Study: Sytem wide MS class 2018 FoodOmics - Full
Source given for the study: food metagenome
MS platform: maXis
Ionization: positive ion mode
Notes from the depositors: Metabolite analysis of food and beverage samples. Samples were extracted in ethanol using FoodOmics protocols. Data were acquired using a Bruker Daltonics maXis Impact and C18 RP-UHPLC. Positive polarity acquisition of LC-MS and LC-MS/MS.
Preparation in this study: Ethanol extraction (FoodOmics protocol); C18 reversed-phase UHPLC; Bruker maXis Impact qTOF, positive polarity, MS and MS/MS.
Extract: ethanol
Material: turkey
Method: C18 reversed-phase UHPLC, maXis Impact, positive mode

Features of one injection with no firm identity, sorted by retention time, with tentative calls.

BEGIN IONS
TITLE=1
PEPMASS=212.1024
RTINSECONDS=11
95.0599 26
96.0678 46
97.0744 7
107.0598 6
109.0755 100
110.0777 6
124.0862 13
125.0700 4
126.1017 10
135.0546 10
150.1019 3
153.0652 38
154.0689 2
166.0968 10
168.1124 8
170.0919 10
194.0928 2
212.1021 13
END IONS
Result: Likely N-Acetyl-3-methylhistidine, CC(=O)NC(Cc1cncn1C)C(=O)O (C9H13N3O3, [M+H]+). Estimated probability 0.78.
Fragment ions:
  95.0599 C5H7N2+ (piece *Cc1cncn1C)
  107.0598 C6H7N2+
  109.0755 C6H9N2+
  124.0862 C6H10N3+ (loss of C3H4O3)
  125.0700 C6H9N2O+ (loss of C3H5NO2)
  126.1017 C6H12N3+ (loss of C3H2O3)
  135.0546 C7H7N2O+ (loss of C2H7NO2)
  153.0652 C7H9N2O2+ (piece *C(Cc1cncn1C)C(=O)O)
  166.0968 C8H12N3O+ (loss of CH2O2)
  168.1124 C8H14N3O+ (loss of CO2)
  170.0919 C7H12N3O2+ (loss of C2H2O)
  212.1021 precursor
Chance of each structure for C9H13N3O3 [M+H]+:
  N-Acetyl-3-methylhistidine, CC(=O)NC(Cc1cncn1C)C(=O)O, p=0.78
  N-Acetyl-1-methyl-histidine, CC(=O)NC(Cc1cn(C)cn1)C(=O)O, p=0.03
  not listed, p=0.19

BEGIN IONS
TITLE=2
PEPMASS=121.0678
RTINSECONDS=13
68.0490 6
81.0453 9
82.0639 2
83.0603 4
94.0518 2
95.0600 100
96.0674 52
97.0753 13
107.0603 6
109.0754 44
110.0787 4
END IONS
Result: Unknown.

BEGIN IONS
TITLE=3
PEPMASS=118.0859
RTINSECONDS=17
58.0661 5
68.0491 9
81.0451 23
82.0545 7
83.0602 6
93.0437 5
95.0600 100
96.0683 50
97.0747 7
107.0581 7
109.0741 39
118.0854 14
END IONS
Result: Unassigned.

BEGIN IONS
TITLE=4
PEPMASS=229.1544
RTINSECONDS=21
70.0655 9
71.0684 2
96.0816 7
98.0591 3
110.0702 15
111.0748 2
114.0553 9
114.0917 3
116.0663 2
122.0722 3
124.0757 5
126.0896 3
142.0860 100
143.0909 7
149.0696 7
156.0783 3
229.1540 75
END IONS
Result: [M]+ of C11H21N2O3; best candidate, uncertain: Tmap, CC(C(=O)N1CCCC1C(=O)[O-])[N+](C)(C)C. Estimated probability 0.67.
Fragment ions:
  70.0655 C4H8N+
  114.0553 C5H8NO2+
  124.0757 C7H10NO+
  142.0860 C7H12NO2+ (loss of C4H9NO)
  149.0696 C8H9N2O+ (loss of C3H12O2)
  229.1540 precursor
Chance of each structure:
  Tmap, CC(C(=O)N1CCCC1C(=O)[O-])[N+](C)(C)C as [M]+, p=0.67
  C[N+](C)(C)CCC(=O)N1CCCC1C(=O)O as [M]+ (in silico), p=0.03
  not listed, p=0.30

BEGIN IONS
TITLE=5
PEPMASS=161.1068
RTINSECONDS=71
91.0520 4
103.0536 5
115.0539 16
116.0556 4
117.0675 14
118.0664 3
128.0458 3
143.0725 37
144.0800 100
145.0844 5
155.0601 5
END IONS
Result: Likely Tryptamine, NCCc1c[nH]c2ccccc12 (C10H12N2, [M+H]+). Class: Indoles and derivatives. Estimated probability 0.83.
Fragment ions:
  103.0536 C8H7+ (loss of C2H6N2)
  115.0539 C9H7+ (loss of CH6N2)
  143.0725 C10H9N+•
  144.0800 C10H10N+ (loss of NH3)
Chance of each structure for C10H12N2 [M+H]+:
  Tryptamine, NCCc1c[nH]c2ccccc12, p=0.83
  not listed, p=0.17

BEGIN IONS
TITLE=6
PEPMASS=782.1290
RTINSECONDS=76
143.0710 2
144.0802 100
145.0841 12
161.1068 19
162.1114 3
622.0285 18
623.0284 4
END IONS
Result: Small ions: 161.1068 C10H13N2+, 144.0802 C10H10N+.

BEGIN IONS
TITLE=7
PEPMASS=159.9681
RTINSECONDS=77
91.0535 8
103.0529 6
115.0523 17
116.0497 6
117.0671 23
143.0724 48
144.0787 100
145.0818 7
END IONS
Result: Not annotated.

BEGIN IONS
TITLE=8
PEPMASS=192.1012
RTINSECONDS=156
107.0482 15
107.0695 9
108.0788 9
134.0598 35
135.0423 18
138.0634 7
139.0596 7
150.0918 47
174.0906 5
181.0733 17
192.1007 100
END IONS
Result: The ion is C11H14NO2+. A better scan would help confirm this. Estimated probability 0.92.
Fragment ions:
  107.0482 C7H7O+ (loss of C4H7NO)
  134.0598 C8H8NO+ (loss of C3H6O)
  150.0918 C9H12NO+ (loss of C2H2O)
  174.0906 C11H12NO+ (loss of H2O)
  192.1007 precursor

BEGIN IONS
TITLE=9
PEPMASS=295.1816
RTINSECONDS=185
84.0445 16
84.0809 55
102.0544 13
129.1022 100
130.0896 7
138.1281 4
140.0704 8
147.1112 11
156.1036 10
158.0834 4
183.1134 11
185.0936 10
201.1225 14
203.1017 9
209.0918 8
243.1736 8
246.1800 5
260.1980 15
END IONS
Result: Formula candidates: C19H23N2O+ 0.56. The first would be C19H22N2O as [M+H]+. Assuming C19H23N2O+: assigned ions: 138.1281 C9H16N+, 129.1022 C6H13N2O+, 84.0809 C5H10N+, 84.0445 C4H6NO+.

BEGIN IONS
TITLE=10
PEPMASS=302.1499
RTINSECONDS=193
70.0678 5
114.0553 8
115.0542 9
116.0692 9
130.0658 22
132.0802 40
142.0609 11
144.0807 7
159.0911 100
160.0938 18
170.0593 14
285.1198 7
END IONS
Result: [M+H]+ of C16H19N3O3; probably trp-pro, NC(Cc1c[nH]c2ccccc12)C(=O)N1CCCC1C(=O)O or a near isomer. Estimated probability 0.85.
Fragment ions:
  114.0553 C5H8NO2+
  115.0542 C9H7+
  132.0802 C9H10N+
  142.0609 C5H8N3O2+
  144.0807 C10H10N+
  159.0911 C10H11N2+
  170.0593 C11H8NO+
Chance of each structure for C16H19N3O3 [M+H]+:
  trp-pro, NC(Cc1c[nH]c2ccccc12)C(=O)N1CCCC1C(=O)O, p=0.85
  not listed, p=0.15

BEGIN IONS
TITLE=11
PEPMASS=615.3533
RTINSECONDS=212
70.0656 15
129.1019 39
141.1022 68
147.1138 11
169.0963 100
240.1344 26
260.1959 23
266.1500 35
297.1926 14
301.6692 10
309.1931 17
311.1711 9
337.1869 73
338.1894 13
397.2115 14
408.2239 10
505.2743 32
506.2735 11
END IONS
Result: Small ions: 141.1022 C7H13N2O+, 70.0656 C4H8N+.

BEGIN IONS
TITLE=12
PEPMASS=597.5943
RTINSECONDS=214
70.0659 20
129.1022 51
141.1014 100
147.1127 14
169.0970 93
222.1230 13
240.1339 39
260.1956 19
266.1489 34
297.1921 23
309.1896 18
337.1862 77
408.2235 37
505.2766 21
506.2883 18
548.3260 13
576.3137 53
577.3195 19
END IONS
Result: Small ions: 129.1022 C6H13N2O+, 70.0659 C4H8N+.

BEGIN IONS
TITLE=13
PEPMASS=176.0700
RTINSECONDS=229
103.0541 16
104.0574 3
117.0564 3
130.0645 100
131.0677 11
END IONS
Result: [M+H]+ of C10H9NO2; best candidate, uncertain: Indole-3-acetic acid, O=C(O)Cc1c[nH]c2ccccc12. Class: Indoles and derivatives. Estimated probability 0.58.
Fragment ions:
  103.0541 C8H7+ (loss of C2H3NO2)
  130.0645 C9H8N+ (loss of CH2O2)
Chance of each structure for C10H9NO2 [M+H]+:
  Indole-3-acetic acid, O=C(O)Cc1c[nH]c2ccccc12, p=0.58
  not listed, p=0.42

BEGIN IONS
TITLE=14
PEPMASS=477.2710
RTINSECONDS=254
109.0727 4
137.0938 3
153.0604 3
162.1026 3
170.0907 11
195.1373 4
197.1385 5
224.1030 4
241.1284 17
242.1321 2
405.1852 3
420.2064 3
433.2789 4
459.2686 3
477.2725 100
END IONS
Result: Ion C24H37N4O6+, likely [M+H]+ of C24H36N4O6; structure open. Estimated probability 0.71.
Fragment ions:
  137.0938 C7H11N3+•
  162.1026 C9H12N3+
  195.1373 C12H19O2+
  197.1385 C9H17N4O+
  224.1030 C10H14N3O3+
  241.1284 C10H17N4O3+
  433.2789 C23H37N4O4+ (loss of CO2)
  477.2725 precursor

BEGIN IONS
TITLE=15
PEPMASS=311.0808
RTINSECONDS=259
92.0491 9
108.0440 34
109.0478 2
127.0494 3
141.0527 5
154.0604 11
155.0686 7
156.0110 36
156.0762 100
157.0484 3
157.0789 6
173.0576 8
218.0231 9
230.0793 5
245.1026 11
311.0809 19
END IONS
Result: Likely Sulfadimethoxine, COc1cc(NS(=O)(=O)c2ccc(N)cc2)nc(OC)n1 (C12H14N4O4S, [M+H]+). Estimated probability 0.79.
Fragment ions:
  92.0491 C6H6N+ (piece *c1ccc(N)cc1)
  108.0440 C6H6NO+
  154.0604 C6H8N3O2+ (piece *Nc1cc(OC)nc(OC)n1)
  156.0110 C6H6NO2S+ (piece *S(=O)(=O)c1ccc(N)cc1)
  156.0762 C6H10N3O2+ (piece *Nc1cc(OC)nc(OC)n1)
  218.0231 C6H8N3O4S+ (piece *S(=O)(=O)Nc1cc(OC)nc(OC)n1)
  245.1026 C12H13N4O2+ (loss of H2O2S)
  311.0809 precursor
Chance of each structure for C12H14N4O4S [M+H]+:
  Sulfadimethoxine, COc1cc(NS(=O)(=O)c2ccc(N)cc2)nc(OC)n1, p=0.79
  sulphamoprine, COc1cc(OC)nc(NS(=O)(=O)c2ccc(N)cc2)n1, p=0.09
  Sulfadoxine, COc1ncnc(NS(=O)(=O)c2ccc(N)cc2)c1OC, p=0.05
  not listed, p=0.07

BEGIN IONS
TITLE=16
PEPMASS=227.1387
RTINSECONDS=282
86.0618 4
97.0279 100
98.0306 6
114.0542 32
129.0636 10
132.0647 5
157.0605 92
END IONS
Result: [M+H]+ of C11H18N2O3; best candidate, uncertain: pentobarbital, CCCC(C)C1(CC)C(=O)NC(=O)NC1=O. Estimated probability 0.58.
Fragment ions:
  97.0279 C5H5O2+
  114.0542 C5H8NO2+
  132.0647 C5H10NO3+ (loss of C6H9N)
  157.0605 C6H9N2O3+ (loss of C5H10)
Chance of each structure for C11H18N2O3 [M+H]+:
  pentobarbital, CCCC(C)C1(CC)C(=O)NC(=O)NC1=O, p=0.58
  5-ethyl-5-pentan-3-yl-1,3-diazinane-2,4,6-trione, CCC(CC)C1(CC)C(=O)NC(=O)NC1=O, p=0.06
  Amobarbital, CCC1(CCC(C)C)C(=O)N=C(O)NC1=O, p=0.06
  5-ethyl-1-pentan-2-yl-1,3-diazinane-2,4,6-trione, CCCC(C)N1C(=O)NC(=O)C(CC)C1=O, p=0.05
  not listed, p=0.25

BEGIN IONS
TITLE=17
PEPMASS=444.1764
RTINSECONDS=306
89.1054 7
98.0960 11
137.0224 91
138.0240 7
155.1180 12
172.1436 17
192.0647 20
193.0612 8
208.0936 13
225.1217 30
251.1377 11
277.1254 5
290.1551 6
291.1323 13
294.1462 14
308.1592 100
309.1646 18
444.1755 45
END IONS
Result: Likely Photobactin, CC1OC(c2cccc(O)c2O)=NC1C(=O)NCCCCNC(=O)c1cccc(O)c1O (C22H25N3O7, [M+H]+). Class: Benzene and substituted derivatives. Estimated probability 0.75.
Fragment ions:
  98.0960 C6H12N+
  137.0224 C7H5O3+ (piece *C(=O)c1cccc(O)c1O)
  155.1180 C8H15N2O+
  172.1436 C8H18N3O+
  192.0647 C10H10NO3+
  193.0612 C9H9N2O3+
  225.1217 C11H17N2O3+ (piece *NCCCCNC(=O)c1cccc(O)c1O)
  251.1377 C13H19N2O3+
  291.1323 C15H19N2O4+ (piece *CCCCNC(=O)C1N=C(c2cccc(O)c2O)OC1C)
  294.1462 C16H22O5+•
  308.1592 C15H22N3O4+ (piece *NCCCCNC(=O)C1N=C(c2cccc(O)c2O)OC1C)
  444.1755 precursor
Chance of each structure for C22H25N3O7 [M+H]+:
  Photobactin, CC1OC(c2cccc(O)c2O)=NC1C(=O)NCCCCNC(=O)c1cccc(O)c1O, p=0.75
  not listed, p=0.25

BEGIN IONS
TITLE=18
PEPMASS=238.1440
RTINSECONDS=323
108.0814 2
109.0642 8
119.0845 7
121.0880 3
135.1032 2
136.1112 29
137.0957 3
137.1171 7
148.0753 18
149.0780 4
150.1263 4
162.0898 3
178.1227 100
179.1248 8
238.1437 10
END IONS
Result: Ion C13H20NO3+, likely [M+H]+ of C13H19NO3; structure open. Estimated probability 0.85.
Fragment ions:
  109.0642 C7H9O+
  119.0845 C9H11+
  136.1112 C9H14N+
  148.0753 C9H10NO+ (loss of C4H10O2)
  178.1227 C11H16NO+ (loss of C2H4O2)
  238.1437 precursor

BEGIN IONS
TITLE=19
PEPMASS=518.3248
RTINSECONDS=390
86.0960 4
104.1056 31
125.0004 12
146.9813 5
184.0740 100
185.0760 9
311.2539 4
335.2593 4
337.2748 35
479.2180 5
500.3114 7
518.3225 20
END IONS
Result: The ion is C26H49NO7P+. A better scan would help confirm this.

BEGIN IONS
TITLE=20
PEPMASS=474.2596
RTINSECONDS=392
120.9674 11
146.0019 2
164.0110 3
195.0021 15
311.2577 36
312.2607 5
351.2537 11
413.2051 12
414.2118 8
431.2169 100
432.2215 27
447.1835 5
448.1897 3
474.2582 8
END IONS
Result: Tentatively the lipid LPE 16:1 (C21H42NO7P, [M+Na]+). Estimated probability 0.52.
Fragment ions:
  120.9674 C2H2O4P+
  195.0021 C3H9NaO6P+
  311.2577 C19H35O3+
  413.2051 C19H35NaO6P+ (loss of C2H7NO)
  431.2169 C19H37NaO7P+ (loss of C2H5N)
  474.2582 precursor

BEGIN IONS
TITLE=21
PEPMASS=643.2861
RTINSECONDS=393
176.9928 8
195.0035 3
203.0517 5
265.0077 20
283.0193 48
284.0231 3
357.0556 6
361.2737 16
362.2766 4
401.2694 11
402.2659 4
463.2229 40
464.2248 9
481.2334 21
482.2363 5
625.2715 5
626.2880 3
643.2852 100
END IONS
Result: Tentatively the lipid LPI 20:4 (C29H49O12P, [M+Na]+). Estimated probability 0.57.
Fragment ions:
  176.9928 C3H7NaO5P+
  203.0517 C6H12NaO6+
  265.0077 C6H11NaO8P+
  361.2737 C23H37O3+
  401.2694 C25H37O4+
  463.2229 C23H37NaO6P+
  625.2715 C29H47NaO11P+ (loss of H2O)
  643.2852 precursor

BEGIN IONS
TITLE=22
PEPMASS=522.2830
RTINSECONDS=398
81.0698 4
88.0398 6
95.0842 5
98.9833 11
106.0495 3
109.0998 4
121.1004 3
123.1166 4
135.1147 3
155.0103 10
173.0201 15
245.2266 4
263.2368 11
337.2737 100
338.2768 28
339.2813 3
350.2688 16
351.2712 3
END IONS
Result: Likely the lipid LPS 18:2 (C24H44NO9P, [M+H]+). Estimated probability 0.72.
Fragment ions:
  88.0398 C3H6NO2+
  98.9833 H4O4P+
  155.0103 C3H8O5P+
  173.0201 C3H10O6P+
  263.2368 C18H31O+
  337.2737 C21H37O3+
  350.2688 C21H36NO3+

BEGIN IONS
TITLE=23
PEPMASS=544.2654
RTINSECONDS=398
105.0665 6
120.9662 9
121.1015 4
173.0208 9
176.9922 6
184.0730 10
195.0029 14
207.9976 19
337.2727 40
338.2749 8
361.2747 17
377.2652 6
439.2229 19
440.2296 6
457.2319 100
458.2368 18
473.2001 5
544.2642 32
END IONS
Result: Tentatively the lipid LPS 18:2 (C24H44NO9P, [M+Na]+). Estimated probability 0.64.
Fragment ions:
  121.1015 C9H13+
  176.9922 C3H7NaO5P+
  195.0029 C3H9NaO6P+
  207.9976 C3H8NNaO6P+
  337.2727 C21H37O3+
  361.2747 C23H37O3+
  377.2652 C21H38NaO4+
  544.2642 precursor

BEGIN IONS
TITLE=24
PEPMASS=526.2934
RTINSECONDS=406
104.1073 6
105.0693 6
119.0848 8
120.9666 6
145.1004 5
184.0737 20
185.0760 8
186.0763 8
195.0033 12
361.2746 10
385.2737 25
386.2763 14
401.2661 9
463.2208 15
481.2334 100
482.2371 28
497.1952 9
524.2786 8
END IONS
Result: The ion is C27H45NO7P+. A better scan would help confirm this. Estimated probability 0.94.
Fragment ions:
  104.1073 C5H14NO+
  105.0693 C8H9+
  119.0848 C9H11+
  145.1004 C11H13+
  184.0737 C5H15NO4P+
  186.0763 C8H12NO4+
  361.2746 C23H37O3+
  385.2737 C25H37O3+
  463.2208 C25H36O6P+ (loss of C2H9NO)
  481.2334 C25H38O7P+ (loss of C2H7N)

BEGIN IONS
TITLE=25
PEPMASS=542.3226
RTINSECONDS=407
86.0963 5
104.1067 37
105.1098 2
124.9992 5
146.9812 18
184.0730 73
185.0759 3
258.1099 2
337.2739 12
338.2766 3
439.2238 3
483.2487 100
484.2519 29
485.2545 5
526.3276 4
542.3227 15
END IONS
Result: Likely the lipid LPC 18:2 (C26H50NO7P, [M+Na]+). Estimated probability 0.81.
Fragment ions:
  86.0963 C5H12N+
  104.1067 C5H14NO+
  146.9812 C2H5NaO4P+
  337.2739 C21H37O3+
  483.2487 C23H41NaO7P+ (loss of C3H9N)
  542.3227 precursor
